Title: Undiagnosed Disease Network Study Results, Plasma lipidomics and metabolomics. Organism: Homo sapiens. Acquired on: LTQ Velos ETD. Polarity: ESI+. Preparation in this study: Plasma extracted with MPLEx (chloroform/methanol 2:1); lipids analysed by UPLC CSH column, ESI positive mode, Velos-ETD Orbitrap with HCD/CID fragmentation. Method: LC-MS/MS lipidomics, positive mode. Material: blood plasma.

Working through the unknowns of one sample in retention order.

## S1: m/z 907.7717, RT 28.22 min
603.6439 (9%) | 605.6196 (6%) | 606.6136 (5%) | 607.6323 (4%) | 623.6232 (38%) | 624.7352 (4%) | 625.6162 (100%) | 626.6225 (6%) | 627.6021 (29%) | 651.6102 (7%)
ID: Ion C57H104NaO6+, likely [M+Na]+ of C57H104O6; structure open. Likely class: Glycerolipids. A better scan would help confirm this. Confidence 0.71.
Fragment ions: 603.6439 C42H83O+; 625.6162 C40H81O4+

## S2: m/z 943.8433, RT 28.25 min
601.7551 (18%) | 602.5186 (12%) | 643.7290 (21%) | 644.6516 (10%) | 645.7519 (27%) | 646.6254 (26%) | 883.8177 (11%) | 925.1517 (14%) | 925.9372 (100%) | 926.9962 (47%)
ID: Tentative composition C59H111N2O6+. Another ion of the same compound would help confirm this.

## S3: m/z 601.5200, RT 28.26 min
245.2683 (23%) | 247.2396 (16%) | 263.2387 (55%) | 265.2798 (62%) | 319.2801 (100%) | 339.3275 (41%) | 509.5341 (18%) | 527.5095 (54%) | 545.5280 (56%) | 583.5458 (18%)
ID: Tentative composition C39H69O4+.

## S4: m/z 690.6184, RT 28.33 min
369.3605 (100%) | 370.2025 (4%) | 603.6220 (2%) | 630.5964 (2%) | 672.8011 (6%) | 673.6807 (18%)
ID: Tentative composition C47H80NO2+. Likely class: Steroids and steroid derivatives. A better scan would help confirm this. Confidence 0.84.

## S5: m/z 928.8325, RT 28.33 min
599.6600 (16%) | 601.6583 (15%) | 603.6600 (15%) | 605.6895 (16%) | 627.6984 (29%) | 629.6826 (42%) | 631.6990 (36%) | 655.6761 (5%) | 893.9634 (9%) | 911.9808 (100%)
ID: Tentative composition C59H110NO6+. A better scan would help confirm this.

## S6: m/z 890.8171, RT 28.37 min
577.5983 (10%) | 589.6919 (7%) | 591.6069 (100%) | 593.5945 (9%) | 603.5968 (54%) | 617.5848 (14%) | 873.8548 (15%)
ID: The ion is C56H108NO6+. Likely class: Glycerolipids. A better scan would help confirm this. Confidence 0.96.
Fragment ions: 591.6069 C40H79O2+; 617.5848 C41H77O3+

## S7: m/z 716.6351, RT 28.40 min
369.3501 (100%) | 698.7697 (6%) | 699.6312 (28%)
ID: Tentative composition C49H82NO2+.

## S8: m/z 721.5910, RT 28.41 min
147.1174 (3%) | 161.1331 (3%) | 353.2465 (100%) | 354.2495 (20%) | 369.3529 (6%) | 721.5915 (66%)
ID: Tentatively the lipid CE 22:5 (C49H78O2, [M+Na]+). Confidence 0.65.
Fragment ions: 369.3529 C27H45+; 721.5915 precursor

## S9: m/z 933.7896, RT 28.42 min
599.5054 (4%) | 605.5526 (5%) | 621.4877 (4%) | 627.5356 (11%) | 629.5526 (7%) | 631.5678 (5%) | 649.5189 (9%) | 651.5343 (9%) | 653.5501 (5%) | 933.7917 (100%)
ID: Tentative composition C59H106NaO6+.
Fragment ions: 621.4877 C39H66NaO4+; 649.5189 C41H70NaO4+; 933.7917 precursor

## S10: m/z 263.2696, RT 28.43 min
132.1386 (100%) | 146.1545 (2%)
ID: Tentative composition C14H35N2O2+. Confidence 0.74.
Fragment ions: 132.1386 C7H18NO+

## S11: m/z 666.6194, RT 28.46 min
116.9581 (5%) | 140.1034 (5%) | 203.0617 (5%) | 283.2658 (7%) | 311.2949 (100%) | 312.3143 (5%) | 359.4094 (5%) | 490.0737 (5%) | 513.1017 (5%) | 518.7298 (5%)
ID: Probably CE 18:2, C45H76O2, as [M+NH4]+. A better scan would help confirm this. Confidence 0.84.
Fragment ions: 311.2949 C20H39O2+

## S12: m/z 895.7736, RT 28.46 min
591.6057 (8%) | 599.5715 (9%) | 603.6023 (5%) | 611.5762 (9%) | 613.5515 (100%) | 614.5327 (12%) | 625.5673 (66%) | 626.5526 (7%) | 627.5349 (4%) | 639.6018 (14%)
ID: Ion C56H104NaO6+, likely [M+Na]+ of C56H104O6; structure open. Likely class: Glycerolipids. A better scan would help confirm this. Confidence 0.92.
Fragment ions: 591.6057 C40H79O2+; 613.5515 C39H74NaO3+

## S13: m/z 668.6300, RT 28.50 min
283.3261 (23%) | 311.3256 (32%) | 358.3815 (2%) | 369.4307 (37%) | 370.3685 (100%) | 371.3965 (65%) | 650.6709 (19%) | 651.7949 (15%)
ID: Tentative composition C45H80NO2+. The selected precursor is its M+2 isotope peak.

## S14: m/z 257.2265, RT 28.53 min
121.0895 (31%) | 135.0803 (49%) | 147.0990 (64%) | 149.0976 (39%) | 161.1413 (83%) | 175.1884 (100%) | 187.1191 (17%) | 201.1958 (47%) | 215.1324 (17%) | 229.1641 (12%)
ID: The ion is C19H29+. A better scan would help confirm this. Some main peaks are unassigned, so the spectrum may be mixed.

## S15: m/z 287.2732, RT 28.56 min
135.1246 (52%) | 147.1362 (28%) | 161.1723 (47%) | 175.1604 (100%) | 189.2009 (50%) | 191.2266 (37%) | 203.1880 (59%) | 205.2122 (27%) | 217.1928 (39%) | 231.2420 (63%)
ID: The ion is C21H35+. A better scan would help confirm this. Some main peaks are unassigned, so the spectrum may be mixed.

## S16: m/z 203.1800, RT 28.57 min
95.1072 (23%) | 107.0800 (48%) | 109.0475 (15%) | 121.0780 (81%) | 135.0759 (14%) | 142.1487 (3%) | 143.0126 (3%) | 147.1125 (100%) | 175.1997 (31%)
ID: Tentative composition C15H23+. A better scan would help confirm this. Some main peaks are unassigned, so the spectrum may be mixed.

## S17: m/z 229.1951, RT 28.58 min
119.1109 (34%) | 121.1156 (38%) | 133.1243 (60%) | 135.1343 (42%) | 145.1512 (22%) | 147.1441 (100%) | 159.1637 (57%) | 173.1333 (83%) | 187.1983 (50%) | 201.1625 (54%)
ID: Precursor loses C4H8 to 173.1333. Fragments with one fitting formula: 173.1333 C13H17+.

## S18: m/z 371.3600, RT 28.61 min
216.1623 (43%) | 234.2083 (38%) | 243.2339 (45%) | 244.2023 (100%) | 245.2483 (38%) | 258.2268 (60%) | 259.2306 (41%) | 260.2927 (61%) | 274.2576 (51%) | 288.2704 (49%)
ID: Unassigned.

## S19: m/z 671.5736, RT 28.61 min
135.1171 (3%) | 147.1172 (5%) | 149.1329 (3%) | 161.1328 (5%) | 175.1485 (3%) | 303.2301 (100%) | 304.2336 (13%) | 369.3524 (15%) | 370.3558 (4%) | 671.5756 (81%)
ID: Tentatively the lipid CE 18:2 (C45H76O2, [M+Na]+). Confidence 0.57.
Fragment ions: 147.1172 C11H15+; 161.1328 C12H17+; 303.2301 C18H32NaO2+; 369.3524 C27H45+; 671.5756 precursor

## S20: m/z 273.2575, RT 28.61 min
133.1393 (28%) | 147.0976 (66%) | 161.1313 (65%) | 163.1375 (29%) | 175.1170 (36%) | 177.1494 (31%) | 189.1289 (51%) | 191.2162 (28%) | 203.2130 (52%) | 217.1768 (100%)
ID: Tentative composition C20H33+. A better scan would help confirm this. Some main peaks are unassigned, so the spectrum may be mixed.

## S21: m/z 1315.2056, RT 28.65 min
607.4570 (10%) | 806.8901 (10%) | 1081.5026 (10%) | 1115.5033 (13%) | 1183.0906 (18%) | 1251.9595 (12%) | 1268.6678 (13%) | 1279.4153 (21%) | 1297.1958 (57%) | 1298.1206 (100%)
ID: The ion is C90H156NO4+. Another ion of the same compound would help confirm this.

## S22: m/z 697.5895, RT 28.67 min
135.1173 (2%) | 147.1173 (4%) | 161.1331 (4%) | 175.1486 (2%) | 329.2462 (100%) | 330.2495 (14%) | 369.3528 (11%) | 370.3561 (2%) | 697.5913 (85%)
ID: Ion C47H78NaO2+, likely [M+Na]+ of C47H78O2; structure open. Likely class: Steroids and steroid derivatives. Confidence 0.95.
Fragment ions: 147.1173 C11H15+; 161.1331 C12H17+; 329.2462 C20H34NaO2+; 369.3528 C27H45+; 697.5913 precursor

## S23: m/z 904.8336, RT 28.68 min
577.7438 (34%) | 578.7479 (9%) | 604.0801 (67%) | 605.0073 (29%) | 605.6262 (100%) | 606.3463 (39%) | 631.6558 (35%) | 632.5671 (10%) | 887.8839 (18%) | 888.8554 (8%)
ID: Ion C57H110NO6+, likely [M+NH4]+ of C57H106O6; structure open.

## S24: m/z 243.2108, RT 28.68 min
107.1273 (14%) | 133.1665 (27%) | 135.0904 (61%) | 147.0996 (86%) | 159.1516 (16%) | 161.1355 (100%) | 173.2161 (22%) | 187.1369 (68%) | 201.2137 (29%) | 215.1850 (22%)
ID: The ion is C18H27+. A better scan would help confirm this. Some main peaks are unassigned, so the spectrum may be mixed.

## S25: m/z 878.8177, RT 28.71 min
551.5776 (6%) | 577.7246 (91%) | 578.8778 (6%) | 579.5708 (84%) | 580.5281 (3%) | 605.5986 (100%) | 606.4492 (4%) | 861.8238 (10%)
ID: Tentative composition C55H108NO6+.

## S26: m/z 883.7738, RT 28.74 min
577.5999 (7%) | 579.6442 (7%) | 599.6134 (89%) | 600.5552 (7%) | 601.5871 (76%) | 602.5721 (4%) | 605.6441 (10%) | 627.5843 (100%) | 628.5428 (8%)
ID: The ion is C55H104NaO6+. A better scan would help confirm this.

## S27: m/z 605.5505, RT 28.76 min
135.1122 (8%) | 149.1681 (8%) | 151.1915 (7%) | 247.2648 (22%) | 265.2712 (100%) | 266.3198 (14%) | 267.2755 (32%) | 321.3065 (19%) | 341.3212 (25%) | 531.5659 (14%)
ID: The ion is C39H73O4+. A better scan would help confirm this.

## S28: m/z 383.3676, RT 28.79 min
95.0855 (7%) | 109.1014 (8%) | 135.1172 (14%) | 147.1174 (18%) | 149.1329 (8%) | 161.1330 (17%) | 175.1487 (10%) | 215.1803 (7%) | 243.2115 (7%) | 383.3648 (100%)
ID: Ranked ion formulas (unconfirmed): C28H47+, score 0.87. Assuming C28H47+: assigned ions: 243.2115 C18H27+, 215.1803 C16H23+, 175.1487 C13H19+, 161.1330 C12H17+, 149.1329 C11H17+, 147.1174 C11H15+, 135.1172 C10H15+, 109.1014 C8H13+, 95.0855 C7H11+.

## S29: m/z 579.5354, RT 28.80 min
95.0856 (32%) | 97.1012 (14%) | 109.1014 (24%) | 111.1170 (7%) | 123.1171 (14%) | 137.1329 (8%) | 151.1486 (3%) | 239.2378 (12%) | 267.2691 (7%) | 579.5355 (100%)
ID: Tentative composition C37H71O4+.
Fragment ions: 95.0856 C7H11+; 97.1012 C7H13+; 109.1014 C8H13+; 111.1170 C8H15+; 123.1171 C9H15+; 137.1329 C10H17+; 151.1486 C11H19+; 239.2378 C16H31O+; 267.2691 C18H35O+; 579.5355 precursor

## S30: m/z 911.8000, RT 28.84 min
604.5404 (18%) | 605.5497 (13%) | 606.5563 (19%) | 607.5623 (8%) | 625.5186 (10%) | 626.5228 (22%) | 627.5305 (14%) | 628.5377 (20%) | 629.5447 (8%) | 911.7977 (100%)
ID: Not annotated.
